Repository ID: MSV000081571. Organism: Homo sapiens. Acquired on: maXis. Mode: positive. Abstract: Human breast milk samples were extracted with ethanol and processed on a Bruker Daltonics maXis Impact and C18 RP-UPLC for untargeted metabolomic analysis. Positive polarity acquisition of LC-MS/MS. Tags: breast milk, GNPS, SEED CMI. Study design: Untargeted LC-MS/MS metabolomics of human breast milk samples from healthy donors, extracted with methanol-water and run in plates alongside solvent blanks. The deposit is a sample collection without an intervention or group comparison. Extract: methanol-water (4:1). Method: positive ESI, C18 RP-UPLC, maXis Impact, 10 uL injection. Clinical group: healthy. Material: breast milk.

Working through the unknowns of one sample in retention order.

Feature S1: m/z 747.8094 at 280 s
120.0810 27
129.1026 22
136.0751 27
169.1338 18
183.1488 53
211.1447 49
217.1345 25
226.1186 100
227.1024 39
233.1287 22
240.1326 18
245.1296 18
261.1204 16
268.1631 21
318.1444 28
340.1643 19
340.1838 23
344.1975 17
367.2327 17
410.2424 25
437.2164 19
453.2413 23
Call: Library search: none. No formula scored well. Low-mass fragments fit 169.1338 C9H17N2O+, 129.1026 C6H13N2O+, 120.0810 C8H10N+. Often a marker: 120.0810 (phenylalanine immonium); isomers are possible.

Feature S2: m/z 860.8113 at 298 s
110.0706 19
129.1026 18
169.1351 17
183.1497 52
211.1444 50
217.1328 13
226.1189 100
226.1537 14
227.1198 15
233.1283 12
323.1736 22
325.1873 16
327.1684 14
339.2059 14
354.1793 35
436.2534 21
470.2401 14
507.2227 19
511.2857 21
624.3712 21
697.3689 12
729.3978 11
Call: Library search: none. No formula scored well. Low-mass fragments fit 129.1026 C6H13N2O+, 110.0706 C5H8N3+. Often a marker: 110.0706 (histidine immonium); isomers are possible.

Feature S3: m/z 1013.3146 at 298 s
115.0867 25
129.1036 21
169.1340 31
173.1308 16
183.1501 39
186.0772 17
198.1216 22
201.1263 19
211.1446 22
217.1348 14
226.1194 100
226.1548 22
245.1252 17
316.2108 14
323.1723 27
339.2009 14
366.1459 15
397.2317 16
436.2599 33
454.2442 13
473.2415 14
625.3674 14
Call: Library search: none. No formula scored well. Low-mass fragments fit 169.1340 C9H17N2O+, 115.0867 C5H11N2O+.
